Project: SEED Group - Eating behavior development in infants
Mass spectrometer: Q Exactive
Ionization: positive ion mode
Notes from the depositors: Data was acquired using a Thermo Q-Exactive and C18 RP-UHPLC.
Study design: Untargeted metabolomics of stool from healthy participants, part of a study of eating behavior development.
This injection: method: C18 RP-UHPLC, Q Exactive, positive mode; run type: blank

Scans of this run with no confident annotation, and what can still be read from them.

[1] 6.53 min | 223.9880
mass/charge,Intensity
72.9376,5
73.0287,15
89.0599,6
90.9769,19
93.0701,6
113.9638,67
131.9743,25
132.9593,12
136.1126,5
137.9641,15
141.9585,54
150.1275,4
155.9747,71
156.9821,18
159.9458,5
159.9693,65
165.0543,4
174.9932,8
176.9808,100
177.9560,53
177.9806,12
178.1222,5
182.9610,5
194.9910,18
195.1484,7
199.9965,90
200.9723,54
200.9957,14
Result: Likely inorganic or metal-containing ion. (p = 0.80)

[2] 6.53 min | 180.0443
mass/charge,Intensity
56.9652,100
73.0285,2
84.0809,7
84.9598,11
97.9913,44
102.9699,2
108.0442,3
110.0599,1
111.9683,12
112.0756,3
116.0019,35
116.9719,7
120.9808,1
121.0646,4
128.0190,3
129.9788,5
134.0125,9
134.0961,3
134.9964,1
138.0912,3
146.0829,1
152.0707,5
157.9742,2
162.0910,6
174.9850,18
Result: Likely calcium adduct ion: CaC6H10N3O+. (p = 0.59)

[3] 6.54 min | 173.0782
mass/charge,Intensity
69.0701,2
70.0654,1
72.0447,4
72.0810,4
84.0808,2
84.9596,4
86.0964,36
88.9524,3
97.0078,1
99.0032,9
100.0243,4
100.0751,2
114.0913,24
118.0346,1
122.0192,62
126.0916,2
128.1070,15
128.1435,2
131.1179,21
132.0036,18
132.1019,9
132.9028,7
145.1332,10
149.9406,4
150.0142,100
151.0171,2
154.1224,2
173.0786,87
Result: Not annotated.

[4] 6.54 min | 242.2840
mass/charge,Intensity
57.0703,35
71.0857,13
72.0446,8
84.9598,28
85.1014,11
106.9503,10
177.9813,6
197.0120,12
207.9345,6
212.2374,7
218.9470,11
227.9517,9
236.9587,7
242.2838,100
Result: Ion formula C16H36N+; adduct and structure open. This scan alone may not settle the call.

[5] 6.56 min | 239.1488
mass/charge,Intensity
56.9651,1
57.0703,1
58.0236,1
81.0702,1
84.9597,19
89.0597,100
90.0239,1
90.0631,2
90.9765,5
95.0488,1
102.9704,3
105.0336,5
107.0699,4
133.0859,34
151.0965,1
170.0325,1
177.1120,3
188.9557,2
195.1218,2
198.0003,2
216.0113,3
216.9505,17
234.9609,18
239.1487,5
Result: Fragments: 133.0859 C6H13O3+, 107.0699 C4H11O3+, 105.0336 C7H5O+, 89.0597 C4H9O2+. [M+H]+ of C10H22O6, probably pentaethylene glycol, OCCOCCOCCOCCOCCO. (p = 0.87).
Structure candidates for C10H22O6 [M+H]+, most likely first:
  pentaethylene glycol, OCCOCCOCCOCCOCCO 0.87
  not listed 0.13

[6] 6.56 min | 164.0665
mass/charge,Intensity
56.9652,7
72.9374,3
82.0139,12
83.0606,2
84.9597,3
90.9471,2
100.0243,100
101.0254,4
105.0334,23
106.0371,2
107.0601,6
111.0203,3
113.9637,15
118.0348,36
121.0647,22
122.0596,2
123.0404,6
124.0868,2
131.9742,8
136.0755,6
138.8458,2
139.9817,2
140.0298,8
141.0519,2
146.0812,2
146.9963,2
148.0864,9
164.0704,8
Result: Unassigned.

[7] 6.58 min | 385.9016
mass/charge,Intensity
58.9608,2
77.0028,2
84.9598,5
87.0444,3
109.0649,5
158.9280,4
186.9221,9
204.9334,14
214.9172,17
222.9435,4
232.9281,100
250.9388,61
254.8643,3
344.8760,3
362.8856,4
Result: Likely inorganic or metal-containing ion. (p = 0.80)

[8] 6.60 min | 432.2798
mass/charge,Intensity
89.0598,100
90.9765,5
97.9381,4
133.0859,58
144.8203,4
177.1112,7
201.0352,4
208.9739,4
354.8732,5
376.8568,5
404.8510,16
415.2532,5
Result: Peaks explained: 415.2532 C18H39O10+, 177.1112 C8H17O4+, 133.0859 C6H13O3+, 89.0598 C4H9O2+. [M+NH4]+ of C18H38O10, probably Nonaethylene glycol, OCCOCCOCCOCCOCCOCCOCCOCCOCCO. Class: Organooxygen compounds. (p = 0.85).
Structure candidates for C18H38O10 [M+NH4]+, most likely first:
  Nonaethylene glycol, OCCOCCOCCOCCOCCOCCOCCOCCOCCO 0.85
  not listed 0.15

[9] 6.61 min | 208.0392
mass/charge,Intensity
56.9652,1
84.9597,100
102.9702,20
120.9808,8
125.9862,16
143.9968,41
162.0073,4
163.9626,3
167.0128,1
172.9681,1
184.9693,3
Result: Likely calcium adduct ion: CaC7H10N3O2+. (p = 0.80)

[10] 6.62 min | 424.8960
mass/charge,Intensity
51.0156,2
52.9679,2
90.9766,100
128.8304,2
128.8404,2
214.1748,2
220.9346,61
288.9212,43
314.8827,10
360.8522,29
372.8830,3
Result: Likely inorganic or metal-containing ion. This scan alone may not settle the call. (p = 0.78)

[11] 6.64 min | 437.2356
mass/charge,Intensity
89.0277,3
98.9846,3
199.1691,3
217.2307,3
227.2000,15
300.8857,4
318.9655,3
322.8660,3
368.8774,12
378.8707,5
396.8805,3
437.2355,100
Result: Ion formula C18H38NaO10+; adduct and structure open. Another ion of the same compound would help confirm this.

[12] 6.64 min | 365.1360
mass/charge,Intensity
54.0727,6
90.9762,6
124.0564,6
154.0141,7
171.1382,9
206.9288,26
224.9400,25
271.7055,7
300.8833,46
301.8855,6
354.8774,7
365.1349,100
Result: Best ion formula, uncertain: C20H22NaO5+. Another ion of the same compound would help confirm this.

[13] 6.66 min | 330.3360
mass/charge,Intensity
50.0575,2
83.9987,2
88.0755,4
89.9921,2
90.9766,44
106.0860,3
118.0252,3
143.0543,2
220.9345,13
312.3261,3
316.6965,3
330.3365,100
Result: Best ion formula, uncertain: C20H44NO2+. This spectrum alone may not be enough to confirm it.

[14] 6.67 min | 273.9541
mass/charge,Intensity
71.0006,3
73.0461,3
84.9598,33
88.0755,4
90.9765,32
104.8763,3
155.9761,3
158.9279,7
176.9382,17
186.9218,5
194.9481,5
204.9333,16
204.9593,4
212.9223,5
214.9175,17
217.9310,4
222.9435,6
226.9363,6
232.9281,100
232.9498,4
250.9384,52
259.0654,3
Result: Likely inorganic or metal-containing ion. (p = 0.80)

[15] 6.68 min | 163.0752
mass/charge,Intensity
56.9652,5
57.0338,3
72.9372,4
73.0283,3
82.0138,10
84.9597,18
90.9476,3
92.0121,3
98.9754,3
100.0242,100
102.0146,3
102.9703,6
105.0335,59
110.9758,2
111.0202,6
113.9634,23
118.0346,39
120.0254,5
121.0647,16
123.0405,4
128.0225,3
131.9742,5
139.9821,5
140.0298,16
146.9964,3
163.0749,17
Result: Fragment formulas: 121.0647 C8H9O+, 105.0335 C7H5O+. Likely formula C10H10O2 ([M+H]+, ion C10H11O2+). Some main peaks are unassigned, so the spectrum may be mixed.

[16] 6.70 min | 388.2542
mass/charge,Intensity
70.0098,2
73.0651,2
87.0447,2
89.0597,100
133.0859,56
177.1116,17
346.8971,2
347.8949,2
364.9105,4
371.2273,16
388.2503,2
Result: Fragments: 371.2273 C16H35O9+, 177.1116 C8H17O4+, 133.0859 C6H13O3+, 89.0597 C4H9O2+. [M+NH4]+ of C16H34O9, probably Octaethylene glycol, OCCOCCOCCOCCOCCOCCOCCOCCO. (p = 0.90).
Structure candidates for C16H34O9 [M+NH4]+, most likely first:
  Octaethylene glycol, OCCOCCOCCOCCOCCOCCOCCOCCO 0.90
  not listed 0.10

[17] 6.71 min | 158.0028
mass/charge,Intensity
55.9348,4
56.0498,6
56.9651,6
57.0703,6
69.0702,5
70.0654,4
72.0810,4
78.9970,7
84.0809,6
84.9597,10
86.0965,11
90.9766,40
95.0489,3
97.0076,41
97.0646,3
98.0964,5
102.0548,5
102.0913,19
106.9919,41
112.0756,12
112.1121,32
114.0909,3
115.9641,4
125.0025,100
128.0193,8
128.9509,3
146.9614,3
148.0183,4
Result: Not annotated.

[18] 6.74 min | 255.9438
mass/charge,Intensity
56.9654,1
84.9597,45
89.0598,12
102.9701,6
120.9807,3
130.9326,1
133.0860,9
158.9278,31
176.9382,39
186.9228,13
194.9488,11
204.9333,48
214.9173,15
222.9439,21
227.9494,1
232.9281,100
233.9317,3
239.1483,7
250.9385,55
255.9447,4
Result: Likely inorganic or metal-containing ion. (p = 0.80)

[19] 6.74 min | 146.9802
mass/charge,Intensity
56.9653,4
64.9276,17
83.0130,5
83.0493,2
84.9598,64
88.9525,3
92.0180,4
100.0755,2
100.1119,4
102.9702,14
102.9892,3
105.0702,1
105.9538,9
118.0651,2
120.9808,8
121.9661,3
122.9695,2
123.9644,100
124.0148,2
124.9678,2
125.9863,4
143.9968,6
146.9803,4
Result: Likely inorganic or metal-containing ion. (p = 0.80)
